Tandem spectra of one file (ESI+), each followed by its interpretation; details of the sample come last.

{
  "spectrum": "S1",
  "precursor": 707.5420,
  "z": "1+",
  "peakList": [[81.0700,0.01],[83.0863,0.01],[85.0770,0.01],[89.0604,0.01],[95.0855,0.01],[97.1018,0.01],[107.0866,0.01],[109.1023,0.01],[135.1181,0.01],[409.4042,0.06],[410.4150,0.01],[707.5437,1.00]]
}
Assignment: Low-mass fragments fit 97.1018 C7H13+, 95.0855 C7H11+, 89.0604 C4H9O2+, 85.0770 C4H9N2+, 83.0863 C6H11+, 81.0700 C6H9+. Formula: undetermined. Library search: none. Elutes at 9.9 min.

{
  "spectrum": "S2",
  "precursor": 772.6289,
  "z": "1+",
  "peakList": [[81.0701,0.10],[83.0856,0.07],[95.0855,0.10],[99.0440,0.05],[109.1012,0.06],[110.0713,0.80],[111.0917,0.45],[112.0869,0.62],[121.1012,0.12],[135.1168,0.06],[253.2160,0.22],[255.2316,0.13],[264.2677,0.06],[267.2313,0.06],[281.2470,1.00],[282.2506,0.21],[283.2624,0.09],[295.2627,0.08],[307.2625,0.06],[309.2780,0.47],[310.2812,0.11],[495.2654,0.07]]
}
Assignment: Low-mass fragments fit 111.0917 C6H11N2+, 109.1012 C8H13+, 95.0855 C7H11+, 83.0856 C6H11+, 81.0701 C6H9+. Formula: undetermined. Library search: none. Elutes at 10.0 min.

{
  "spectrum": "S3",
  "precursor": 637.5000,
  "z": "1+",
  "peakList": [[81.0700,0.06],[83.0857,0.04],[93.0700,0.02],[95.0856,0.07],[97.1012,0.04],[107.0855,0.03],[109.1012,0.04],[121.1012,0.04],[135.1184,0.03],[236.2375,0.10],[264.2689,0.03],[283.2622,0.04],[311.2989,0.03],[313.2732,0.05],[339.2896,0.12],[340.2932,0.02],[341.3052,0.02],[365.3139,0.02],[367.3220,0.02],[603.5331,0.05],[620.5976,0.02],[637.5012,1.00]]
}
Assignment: Low-mass fragments fit 109.1012 C8H13+, 107.0855 C8H11+, 97.1012 C7H13+, 95.0856 C7H11+, 93.0700 C7H9+, 83.0857 C6H11+, 81.0700 C6H9+. Formula: undetermined. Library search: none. Elutes at 9.9 min.

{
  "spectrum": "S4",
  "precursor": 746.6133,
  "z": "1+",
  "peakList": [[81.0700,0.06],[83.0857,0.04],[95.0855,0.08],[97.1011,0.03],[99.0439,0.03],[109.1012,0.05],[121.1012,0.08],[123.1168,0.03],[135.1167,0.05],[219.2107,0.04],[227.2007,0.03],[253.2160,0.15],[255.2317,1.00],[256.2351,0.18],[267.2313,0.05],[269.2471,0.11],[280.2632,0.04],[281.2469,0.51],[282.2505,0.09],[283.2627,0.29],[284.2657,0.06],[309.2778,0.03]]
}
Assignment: Formula candidates: C42H84NO9+, score 0.71. If right, neutral C42H83NO9, [M+H]+. If C42H84NO9+: main product ions: 283.2627 C18H35O2+, 281.2469 C18H33O2+, 280.2632 C18H34NO+, 269.2471 C17H33O2+, 267.2313 C17H31O2+, 255.2317 C16H31O2+, 253.2160 C16H29O2+, 219.2107 C16H27+, 109.1012 C8H13+, 95.0855 C7H11+, 81.0700 C6H9+. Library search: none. Elutes at 9.9 min.

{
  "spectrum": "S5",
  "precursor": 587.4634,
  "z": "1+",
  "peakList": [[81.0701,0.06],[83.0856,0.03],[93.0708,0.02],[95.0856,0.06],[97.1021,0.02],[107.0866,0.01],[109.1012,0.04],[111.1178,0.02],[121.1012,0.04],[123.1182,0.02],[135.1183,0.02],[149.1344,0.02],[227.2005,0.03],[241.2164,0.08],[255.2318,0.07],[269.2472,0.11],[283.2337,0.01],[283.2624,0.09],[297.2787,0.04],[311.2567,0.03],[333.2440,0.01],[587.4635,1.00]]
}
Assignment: Best ion formula, uncertain: C35H64NaO5+. Elutes at 9.9 min.
Fragment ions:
m/z 81.0701 C6H9+
m/z 83.0856 C6H11+
m/z 93.0708 C7H9+
m/z 95.0856 C7H11+
m/z 97.1021 C7H13+
m/z 109.1012 C8H13+
m/z 111.1178 C8H15+
m/z 227.2005 C14H27O2+
m/z 241.2164 C15H29O2+
m/z 255.2318 C16H31O2+
m/z 269.2472 C17H33O2+
m/z 283.2624 C18H35O2+
m/z 297.2787 C19H37O2+
m/z 333.2440 C21H33O3+
m/z 587.4635 C35H64NaO5+ precursor

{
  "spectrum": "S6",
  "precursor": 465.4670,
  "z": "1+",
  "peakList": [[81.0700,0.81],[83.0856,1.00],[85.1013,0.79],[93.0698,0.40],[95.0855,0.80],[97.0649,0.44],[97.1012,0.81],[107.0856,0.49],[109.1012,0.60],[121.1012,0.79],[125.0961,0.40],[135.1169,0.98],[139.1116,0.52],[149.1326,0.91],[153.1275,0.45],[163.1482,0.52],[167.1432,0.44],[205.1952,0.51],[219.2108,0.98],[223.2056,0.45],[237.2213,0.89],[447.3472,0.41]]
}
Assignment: Formula candidates: C31H61O2+, score 0.79. If C31H61O2+: main product ions: 237.2213 C16H29O+, 223.2056 C15H27O+, 219.2108 C16H27+, 205.1952 C15H25+, 167.1432 C11H19O+, 163.1482 C12H19+, 153.1275 C10H17O+, 149.1326 C11H17+, 139.1116 C9H15O+, 125.0961 C8H13O+, 109.1012 C8H13+, 107.0856 C8H11+, 97.1012 C7H13+, 97.0649 C6H9O+, 95.0855 C7H11+, 93.0698 C7H9+, 85.1013 C6H13+, 83.0856 C6H11+, 81.0700 C6H9+. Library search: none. Elutes at 9.9 min.

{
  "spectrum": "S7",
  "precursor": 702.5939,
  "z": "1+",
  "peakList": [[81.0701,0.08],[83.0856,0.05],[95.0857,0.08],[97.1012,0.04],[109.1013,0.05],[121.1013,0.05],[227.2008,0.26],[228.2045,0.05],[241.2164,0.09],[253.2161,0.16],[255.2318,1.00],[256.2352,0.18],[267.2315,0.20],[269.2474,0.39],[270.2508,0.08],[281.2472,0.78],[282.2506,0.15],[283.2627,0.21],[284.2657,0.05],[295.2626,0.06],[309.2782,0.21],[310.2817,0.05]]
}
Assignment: Low-mass fragments fit 109.1013 C8H13+, 95.0857 C7H11+, 83.0856 C6H11+, 81.0701 C6H9+. Formula candidates: C44H81NO3P+, score 0.09. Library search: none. Elutes at 10.0 min.

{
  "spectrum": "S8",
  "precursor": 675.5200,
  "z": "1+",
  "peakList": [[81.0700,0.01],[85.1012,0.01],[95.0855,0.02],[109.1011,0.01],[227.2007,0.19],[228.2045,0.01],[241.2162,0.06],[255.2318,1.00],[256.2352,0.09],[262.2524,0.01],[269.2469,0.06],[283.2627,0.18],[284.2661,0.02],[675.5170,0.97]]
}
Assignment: Formula candidates: C41H71O7+, score 0.80. If right, neutral C41H70O7, [M+H]+. If C41H71O7+: fragment formulas: 283.2627 C18H35O2+, 269.2469 C17H33O2+, 255.2318 C16H31O2+, 241.2162 C15H29O2+, 227.2007 C14H27O2+. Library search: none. Elutes at 9.9 min.

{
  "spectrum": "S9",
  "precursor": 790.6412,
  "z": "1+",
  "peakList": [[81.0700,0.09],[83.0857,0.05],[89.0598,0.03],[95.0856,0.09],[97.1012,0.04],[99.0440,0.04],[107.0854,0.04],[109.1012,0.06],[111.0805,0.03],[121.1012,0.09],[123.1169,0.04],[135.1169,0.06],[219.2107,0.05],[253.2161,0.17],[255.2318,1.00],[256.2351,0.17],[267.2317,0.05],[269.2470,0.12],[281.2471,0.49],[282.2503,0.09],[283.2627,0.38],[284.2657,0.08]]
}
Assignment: Ion C44H88NO10+, likely [M+NH4]+ of C44H84O10; structure open. Elutes at 9.9 min.
Fragment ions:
m/z 81.0700 C6H9+
m/z 83.0857 C6H11+
m/z 95.0856 C7H11+
m/z 109.1012 C8H13+
m/z 219.2107 C16H27+
m/z 253.2161 C16H29O2+
m/z 255.2318 C16H31O2+
m/z 267.2317 C17H31O2+
m/z 269.2470 C17H33O2+
m/z 281.2471 C18H33O2+
m/z 283.2627 C18H35O2+

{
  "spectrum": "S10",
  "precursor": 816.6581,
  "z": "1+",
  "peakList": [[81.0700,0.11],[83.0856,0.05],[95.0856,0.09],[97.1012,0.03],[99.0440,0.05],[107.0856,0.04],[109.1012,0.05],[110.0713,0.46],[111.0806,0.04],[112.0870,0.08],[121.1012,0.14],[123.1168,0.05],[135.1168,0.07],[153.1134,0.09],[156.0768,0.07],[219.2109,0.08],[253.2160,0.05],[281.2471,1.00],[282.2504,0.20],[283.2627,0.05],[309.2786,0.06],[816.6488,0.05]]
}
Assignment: Low-mass fragments fit 109.1012 C8H13+, 95.0856 C7H11+, 83.0856 C6H11+, 81.0700 C6H9+. Formula: undetermined. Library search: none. Elutes at 10.0 min.

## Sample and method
Listed for the study as a whole: Homo sapiens, Propionibacterium acnes
Mass spectrometer: Q Exactive
Preparation in this study: Hair follicle extracts analysed by LC-MS/MS on a Q Exactive (untargeted); targeted detection on a triple quadrupole.
Data set: hair follicles propimycin detection
Tags: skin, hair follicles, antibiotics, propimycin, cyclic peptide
